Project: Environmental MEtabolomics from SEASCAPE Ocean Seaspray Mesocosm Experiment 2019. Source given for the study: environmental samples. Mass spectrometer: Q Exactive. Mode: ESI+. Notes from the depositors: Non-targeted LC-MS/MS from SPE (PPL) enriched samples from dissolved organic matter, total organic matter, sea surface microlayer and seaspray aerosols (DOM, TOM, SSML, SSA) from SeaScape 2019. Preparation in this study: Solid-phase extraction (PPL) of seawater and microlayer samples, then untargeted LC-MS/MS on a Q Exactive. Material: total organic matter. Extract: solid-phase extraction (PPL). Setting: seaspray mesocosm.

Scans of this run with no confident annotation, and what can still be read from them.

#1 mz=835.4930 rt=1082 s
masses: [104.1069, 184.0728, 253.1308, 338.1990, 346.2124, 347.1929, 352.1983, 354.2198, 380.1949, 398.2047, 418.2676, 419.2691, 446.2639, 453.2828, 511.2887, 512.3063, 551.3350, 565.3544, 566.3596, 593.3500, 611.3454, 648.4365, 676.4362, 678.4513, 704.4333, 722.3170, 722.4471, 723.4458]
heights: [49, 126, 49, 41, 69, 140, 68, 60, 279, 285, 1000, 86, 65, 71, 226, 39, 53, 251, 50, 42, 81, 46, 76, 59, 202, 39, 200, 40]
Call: Likely formula C43H68N6O9 ([M+Na]+, ion C43H68N6NaO9+). A better scan would help confirm this.
Peak formulas, by exact mass: 104.1069 = C5H14NO+; 184.0728 = C10H11NNaO+; 253.1308 = C14H18N2NaO+; 346.2124 = C19H28N3O3+; 354.2198 = C24H29NNa+; 380.1949 = C20H27N3NaO3+; 398.2047 = C20H29N3NaO4+; 418.2676 = C21H37N3NaO4+; 446.2639 = C24H36N3O5+; 593.3500 = C28H50N4NaO8+; 704.4333 = C38H59N5NaO6+ loss of C5H9NO3

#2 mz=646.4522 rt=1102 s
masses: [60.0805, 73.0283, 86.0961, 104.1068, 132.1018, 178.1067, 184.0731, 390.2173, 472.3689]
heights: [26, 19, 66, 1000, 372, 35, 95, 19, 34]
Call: Small ions: 132.1018 C6H14NO2+, 104.1068 C5H14NO+, 86.0961 C5H12N+. Formula candidates: C34H64NO10+ 0.77.

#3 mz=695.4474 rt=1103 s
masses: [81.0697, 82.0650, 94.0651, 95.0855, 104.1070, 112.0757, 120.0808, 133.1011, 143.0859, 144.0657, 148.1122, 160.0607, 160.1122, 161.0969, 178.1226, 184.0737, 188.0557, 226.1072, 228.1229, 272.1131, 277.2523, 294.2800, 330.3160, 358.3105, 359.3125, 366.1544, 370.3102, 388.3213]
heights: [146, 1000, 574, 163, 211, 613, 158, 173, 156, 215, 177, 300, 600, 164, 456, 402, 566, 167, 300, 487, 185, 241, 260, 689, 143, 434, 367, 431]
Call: Small ions: 160.1122 C11H14N+, 160.0607 C6H10NO4+, 148.1122 C10H14N+, 144.0657 C6H10NO3+, 143.0859 C11H11+, 133.1011 C10H13+, 120.0808 C8H10N+, 112.0757 C6H10NO+, 104.1070 C5H14NO+, 95.0855 C7H11+, 94.0651 C6H8N+, 82.0650 C5H8N+, 81.0697 C6H9+. Formula candidates: C37H63N2O10+ 0.34.

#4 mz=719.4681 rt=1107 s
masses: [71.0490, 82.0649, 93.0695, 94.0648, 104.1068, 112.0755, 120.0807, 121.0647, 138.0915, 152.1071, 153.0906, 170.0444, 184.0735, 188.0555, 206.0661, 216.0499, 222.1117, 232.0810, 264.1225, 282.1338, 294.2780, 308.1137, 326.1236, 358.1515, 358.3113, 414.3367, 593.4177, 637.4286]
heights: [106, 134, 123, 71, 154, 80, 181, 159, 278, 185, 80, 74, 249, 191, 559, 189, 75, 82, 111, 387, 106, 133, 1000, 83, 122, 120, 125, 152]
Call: Small ions: 152.1071 C9H14NO+, 138.0915 C8H12NO+, 121.0647 C8H9O+, 120.0807 C8H10N+, 112.0755 C6H10NO+, 104.1068 C5H14NO+, 94.0648 C6H8N+, 93.0695 C7H9+, 82.0649 C5H8N+, 71.0490 C4H7O+.

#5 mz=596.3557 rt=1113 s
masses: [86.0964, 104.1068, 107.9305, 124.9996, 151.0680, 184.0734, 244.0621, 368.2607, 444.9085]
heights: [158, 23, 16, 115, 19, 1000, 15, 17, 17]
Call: Likely the lipid PC 20:1;O2 (C28H54NO10P, [M+H]+).
Peak formulas, by exact mass: 86.0964 = C5H12N+; 124.9996 = C2H6O4P+; 184.0734 = C5H15NO4P+

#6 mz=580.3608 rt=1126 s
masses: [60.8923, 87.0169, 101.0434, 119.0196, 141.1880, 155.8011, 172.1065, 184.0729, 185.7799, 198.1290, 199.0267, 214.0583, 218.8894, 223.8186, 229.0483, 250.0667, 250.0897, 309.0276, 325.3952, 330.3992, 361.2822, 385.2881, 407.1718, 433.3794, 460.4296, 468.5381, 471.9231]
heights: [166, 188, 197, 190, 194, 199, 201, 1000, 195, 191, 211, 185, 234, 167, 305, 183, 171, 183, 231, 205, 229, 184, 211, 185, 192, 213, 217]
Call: Tentative composition C28H55NO9P+.

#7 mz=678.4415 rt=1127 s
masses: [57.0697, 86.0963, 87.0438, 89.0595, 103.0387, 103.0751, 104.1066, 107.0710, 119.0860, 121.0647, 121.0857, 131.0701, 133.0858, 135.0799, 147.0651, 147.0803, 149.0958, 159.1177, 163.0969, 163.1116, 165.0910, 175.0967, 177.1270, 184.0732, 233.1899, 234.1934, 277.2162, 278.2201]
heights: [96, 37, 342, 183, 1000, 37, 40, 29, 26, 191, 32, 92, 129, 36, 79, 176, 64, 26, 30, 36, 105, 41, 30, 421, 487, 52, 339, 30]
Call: Small ions: 165.0910 C10H13O2+, 149.0958 C10H13O+, 147.0651 C6H11O4+, 133.0858 C6H13O3+, 131.0701 C6H11O3+, 121.0647 C8H9O+, 103.0387 C4H7O3+, 89.0595 C4H9O2+, 87.0438 C4H7O2+, 57.0697 C4H9+.

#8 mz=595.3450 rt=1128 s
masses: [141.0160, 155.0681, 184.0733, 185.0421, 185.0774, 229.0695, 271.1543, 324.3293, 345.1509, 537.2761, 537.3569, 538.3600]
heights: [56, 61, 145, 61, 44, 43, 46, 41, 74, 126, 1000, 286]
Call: Composition C30H52NaO10+; not identified further. A better scan would help confirm this.
